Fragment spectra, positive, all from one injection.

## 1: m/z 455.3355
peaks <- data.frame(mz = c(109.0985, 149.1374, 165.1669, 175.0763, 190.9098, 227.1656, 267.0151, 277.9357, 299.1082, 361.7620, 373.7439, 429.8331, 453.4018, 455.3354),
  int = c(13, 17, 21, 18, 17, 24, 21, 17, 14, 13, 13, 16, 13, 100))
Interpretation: Ion formula probably C24H48NaO6+. Another ion of the same compound would help confirm this. Much of the strong signal is not assigned to this ion. Retention time: 507 s.

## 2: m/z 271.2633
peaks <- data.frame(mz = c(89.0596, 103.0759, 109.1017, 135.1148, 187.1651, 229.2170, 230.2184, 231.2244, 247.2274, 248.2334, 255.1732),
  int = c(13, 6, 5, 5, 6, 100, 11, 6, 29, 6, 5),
  ion = c(NA, "C5H11O2+", "C8H13+", NA, NA, "C14H29O2+ (C3H6 lost)", NA, NA, NA, NA, NA))
Interpretation: C17H35O2+; most likely C17H34O2 as [M+H]+. No structure assigned. Class: Fatty Acyls. Retention time: 528 s.
Candidates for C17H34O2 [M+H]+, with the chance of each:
- Isopropyl myristate, CCCCCCCCCCCCCC(=O)OC(C)C 0.30
- Propyl tetradecanoate, CCCCCCCCCCCCCC(=O)OCCC 0.14
- Ethyl pentadecanoate, CCCCCCCCCCCCCCC(=O)OCC 0.04
- something else 0.52

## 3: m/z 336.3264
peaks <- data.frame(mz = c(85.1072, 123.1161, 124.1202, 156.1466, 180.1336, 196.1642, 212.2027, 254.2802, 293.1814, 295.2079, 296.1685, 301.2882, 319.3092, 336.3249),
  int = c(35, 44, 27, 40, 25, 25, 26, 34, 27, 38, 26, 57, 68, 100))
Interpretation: Ion formula probably C22H42NO+. This scan alone may not settle the call. Much of the strong signal is not assigned to this ion. Retention time: 495 s.

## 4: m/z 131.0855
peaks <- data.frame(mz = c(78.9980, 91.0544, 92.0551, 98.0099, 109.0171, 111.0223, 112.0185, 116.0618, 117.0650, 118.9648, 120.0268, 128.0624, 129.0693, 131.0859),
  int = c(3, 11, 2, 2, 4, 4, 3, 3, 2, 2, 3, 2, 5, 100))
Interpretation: Ion formula probably C10H11+. Retention time: 456 s.

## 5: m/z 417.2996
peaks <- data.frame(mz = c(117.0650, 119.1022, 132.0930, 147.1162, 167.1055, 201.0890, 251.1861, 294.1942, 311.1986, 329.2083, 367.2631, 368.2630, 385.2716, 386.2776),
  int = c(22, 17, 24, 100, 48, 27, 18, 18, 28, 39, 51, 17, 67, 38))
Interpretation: Ion formula probably C26H41O4+. Much of the strong signal is not assigned to this ion. Retention time: 455 s.

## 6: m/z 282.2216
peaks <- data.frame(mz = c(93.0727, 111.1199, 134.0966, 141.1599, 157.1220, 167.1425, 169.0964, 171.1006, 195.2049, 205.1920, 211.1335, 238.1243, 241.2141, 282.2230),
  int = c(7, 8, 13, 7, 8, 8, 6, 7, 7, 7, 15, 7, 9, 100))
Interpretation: Ion formula probably C20H28N+. Retention time: 469 s.

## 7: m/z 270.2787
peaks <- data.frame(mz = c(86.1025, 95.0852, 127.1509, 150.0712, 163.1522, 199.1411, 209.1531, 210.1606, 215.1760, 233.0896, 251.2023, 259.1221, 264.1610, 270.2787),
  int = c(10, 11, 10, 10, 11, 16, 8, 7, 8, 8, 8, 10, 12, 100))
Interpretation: Ion formula probably C17H36NO+. This scan alone may not settle the call. Retention time: 475 s.

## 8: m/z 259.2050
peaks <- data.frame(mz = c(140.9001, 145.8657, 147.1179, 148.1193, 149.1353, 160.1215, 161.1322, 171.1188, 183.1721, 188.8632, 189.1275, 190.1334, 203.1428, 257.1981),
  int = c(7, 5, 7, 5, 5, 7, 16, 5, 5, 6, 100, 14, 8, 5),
  ion = c(NA, NA, "C11H15+", NA, NA, NA, "C12H17+ (C6H10O lost)", NA, NA, NA, "C13H17O+ (C5H10 lost)", NA, "C14H19O+ (C4H8 lost)", NA))
Interpretation: C18H27O+; most likely C18H26O as [M+H]+. No structure assigned. This scan alone may not settle the call. Retention time: 470 s.
Candidates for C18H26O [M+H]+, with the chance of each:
- Versalide, CCc1cc2c(cc1C(C)=O)C(C)(C)CCC2(C)C 0.31
- CC(=O)c1cc2c(cc1C)C(C)(C)CC(C)C2(C)C 0.03
- something else 0.66

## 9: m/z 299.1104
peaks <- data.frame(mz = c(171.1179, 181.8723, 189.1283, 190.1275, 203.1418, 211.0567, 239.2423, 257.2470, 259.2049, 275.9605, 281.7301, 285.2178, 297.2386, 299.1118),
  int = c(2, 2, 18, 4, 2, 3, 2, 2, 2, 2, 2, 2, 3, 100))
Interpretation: Ion formula probably C12H20NaO7+. Another ion of the same compound would help confirm this. Retention time: 480 s.

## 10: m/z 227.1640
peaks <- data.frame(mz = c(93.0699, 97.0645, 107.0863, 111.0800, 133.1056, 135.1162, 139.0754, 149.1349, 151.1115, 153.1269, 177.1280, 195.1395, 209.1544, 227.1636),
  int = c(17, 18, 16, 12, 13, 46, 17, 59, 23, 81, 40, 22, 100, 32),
  ion = c("C7H9+", "C6H9O+", "C8H11+", "C7H11O+", NA, "C10H15+ (C3H8O3 lost)", "C8H11O2+ (C5H12O lost)", NA, "C10H15O+ (C3H8O2 lost)", "C10H17O+ (C3H6O2 lost)", "C12H17O+ (CH6O2 lost)", "C12H19O2+ (CH4O lost)", "C13H21O2+ (H2O lost)", "C13H23O3+ (precursor)"))
Interpretation: [M+H]+ of C13H22O3; a weak lead is Methyl dihydrojasmonate, CCCCCC1C(=O)CCC1CC(=O)OC or something close to it. Retention time: 468 s.

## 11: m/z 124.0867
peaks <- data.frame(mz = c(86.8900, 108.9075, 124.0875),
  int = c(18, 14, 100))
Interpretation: Ion formula probably C6H10N3+. This scan alone may not settle the call. Retention time: 488 s.

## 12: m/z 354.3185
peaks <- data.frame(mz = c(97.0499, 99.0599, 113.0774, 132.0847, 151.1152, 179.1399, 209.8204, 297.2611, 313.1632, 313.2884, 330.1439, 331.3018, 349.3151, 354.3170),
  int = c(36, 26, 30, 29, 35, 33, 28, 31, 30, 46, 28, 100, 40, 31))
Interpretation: No confident match or formula. Retention time: 482 s.

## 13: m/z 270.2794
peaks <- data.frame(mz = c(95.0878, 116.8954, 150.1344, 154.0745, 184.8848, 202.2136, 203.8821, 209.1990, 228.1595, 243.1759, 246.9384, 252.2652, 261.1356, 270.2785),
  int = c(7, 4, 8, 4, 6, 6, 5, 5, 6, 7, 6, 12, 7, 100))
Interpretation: Ion formula probably C17H36NO+. This scan alone may not settle the call. Retention time: 508 s.

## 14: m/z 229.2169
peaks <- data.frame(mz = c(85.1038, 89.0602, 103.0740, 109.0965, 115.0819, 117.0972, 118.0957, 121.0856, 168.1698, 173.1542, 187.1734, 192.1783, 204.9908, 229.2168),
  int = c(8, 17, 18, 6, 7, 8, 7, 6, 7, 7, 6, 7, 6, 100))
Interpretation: Ion formula probably C14H29O2+. Retention time: 530 s.

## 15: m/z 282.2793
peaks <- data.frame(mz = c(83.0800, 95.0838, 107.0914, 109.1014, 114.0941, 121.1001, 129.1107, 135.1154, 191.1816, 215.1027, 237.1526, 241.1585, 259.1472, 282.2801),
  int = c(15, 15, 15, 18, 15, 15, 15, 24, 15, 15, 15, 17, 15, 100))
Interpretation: Ion formula probably C18H36NO+. Much of the strong signal is not assigned to this ion. Retention time: 451 s.

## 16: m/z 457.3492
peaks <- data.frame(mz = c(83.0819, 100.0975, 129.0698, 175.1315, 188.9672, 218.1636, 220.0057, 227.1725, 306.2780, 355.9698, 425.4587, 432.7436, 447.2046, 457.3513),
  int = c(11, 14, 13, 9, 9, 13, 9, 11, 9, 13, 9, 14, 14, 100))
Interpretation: Ion formula C24H50NaO6+; adduct and structure open. Another ion of the same compound would help confirm this. Retention time: 459 s.

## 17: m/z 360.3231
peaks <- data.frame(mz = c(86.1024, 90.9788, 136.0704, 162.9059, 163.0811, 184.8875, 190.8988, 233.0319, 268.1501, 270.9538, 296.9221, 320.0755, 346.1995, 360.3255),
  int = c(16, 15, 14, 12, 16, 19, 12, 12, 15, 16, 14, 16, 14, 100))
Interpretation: Ion formula C22H43NNaO+; adduct and structure open. Another ion of the same compound would help confirm this. Much of the strong signal is not assigned to this ion. Retention time: 521 s.

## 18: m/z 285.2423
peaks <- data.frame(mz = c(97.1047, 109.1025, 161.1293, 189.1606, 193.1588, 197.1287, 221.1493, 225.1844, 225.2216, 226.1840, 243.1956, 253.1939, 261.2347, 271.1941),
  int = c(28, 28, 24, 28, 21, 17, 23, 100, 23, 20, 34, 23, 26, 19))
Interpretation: Ion formula probably C17H33O3+. Much of the strong signal is not assigned to this ion. Retention time: 455 s.

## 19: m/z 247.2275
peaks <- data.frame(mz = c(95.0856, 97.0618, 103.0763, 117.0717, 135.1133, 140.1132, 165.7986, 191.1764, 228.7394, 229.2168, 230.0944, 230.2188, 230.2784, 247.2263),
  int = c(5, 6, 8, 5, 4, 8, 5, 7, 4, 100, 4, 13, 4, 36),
  ion = c("C7H11+", NA, "C5H11O2+", NA, NA, NA, NA, NA, NA, "C14H29O2+ (H2O lost)", NA, NA, NA, "C14H31O3+ (precursor)"))
Interpretation: Ion formula probably C14H31O3+. Retention time: 529 s.

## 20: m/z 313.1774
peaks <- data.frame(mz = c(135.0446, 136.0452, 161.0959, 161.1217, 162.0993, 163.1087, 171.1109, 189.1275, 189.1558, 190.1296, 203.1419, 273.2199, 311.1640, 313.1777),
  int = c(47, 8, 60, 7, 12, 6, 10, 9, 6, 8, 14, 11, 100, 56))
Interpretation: Ion formula C18H26NaO3+; adduct and structure open. Another ion of the same compound would help confirm this. Retention time: 451 s.

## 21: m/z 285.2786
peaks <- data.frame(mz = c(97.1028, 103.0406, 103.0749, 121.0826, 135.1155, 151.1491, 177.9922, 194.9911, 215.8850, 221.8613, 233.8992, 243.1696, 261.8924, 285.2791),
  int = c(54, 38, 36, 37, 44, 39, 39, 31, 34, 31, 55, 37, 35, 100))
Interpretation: Ion formula probably C18H37O2+. Much of the strong signal is not assigned to this ion. Retention time: 511 s.

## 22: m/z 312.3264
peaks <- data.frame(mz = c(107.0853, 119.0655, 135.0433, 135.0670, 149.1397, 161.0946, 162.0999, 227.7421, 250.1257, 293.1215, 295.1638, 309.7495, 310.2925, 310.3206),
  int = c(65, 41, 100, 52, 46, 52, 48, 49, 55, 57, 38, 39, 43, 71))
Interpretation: Fragments with one fitting formula: 107.0853 C8H11+. Retention time: 504 s.

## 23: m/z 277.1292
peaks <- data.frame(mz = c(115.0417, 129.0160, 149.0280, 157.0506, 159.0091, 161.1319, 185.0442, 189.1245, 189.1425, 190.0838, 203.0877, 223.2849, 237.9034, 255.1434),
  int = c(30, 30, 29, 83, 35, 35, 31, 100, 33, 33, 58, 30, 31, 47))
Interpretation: Ion formula probably C12H21O7+. Much of the strong signal is not assigned to this ion. Retention time: 481 s.

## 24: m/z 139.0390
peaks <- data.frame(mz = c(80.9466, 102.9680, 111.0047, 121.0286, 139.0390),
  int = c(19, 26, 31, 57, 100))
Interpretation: C7H7O3+; most likely C7H6O3 as [M+H]+. No structure assigned. Retention time: 458 s.

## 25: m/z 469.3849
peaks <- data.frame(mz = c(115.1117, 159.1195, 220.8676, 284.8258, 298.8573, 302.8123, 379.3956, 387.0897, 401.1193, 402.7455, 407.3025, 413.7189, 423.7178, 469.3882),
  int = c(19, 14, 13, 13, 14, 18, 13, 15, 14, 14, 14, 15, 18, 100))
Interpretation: Ion formula probably C26H54NaO5+. Another ion of the same compound would help confirm this. Much of the strong signal is not assigned to this ion. Retention time: 536 s.

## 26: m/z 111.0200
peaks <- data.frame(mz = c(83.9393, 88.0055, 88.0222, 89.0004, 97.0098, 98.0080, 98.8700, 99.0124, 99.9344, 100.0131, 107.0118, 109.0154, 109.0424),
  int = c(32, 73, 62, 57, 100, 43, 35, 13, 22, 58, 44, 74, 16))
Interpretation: Ion formula probably C2H8O3P+. This scan alone may not settle the call. Much of the strong signal is not assigned to this ion. Retention time: 502 s.

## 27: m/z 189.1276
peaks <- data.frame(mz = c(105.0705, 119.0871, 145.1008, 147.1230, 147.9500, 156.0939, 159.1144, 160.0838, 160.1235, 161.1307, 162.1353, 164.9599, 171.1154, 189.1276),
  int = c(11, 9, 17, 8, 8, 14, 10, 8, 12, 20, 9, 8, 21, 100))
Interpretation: Ion formula probably C13H17O+. Retention time: 469 s.

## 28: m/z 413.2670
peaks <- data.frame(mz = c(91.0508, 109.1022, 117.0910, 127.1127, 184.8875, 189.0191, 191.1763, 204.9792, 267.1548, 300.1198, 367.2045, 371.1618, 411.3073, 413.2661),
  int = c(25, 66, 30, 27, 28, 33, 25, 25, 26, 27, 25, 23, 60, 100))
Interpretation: Ion formula C24H38NaO4+; adduct and structure open. This scan alone may not settle the call. Retention time: 525 s.

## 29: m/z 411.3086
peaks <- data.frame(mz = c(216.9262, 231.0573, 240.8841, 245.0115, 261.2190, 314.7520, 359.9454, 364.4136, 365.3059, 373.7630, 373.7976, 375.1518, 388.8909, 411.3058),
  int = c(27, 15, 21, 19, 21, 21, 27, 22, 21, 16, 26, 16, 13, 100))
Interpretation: Ion formula probably C22H44NaO5+. Another ion of the same compound would help confirm this. Much of the strong signal is not assigned to this ion. Retention time: 510 s.

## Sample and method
Source given for the study: Homo sapiens
Instrument: maXis
Method: UPLC-Q-TOF maXis positive mode
Material: personal beauty product
Title: Personal Beauty products used during T0 and T7-T9
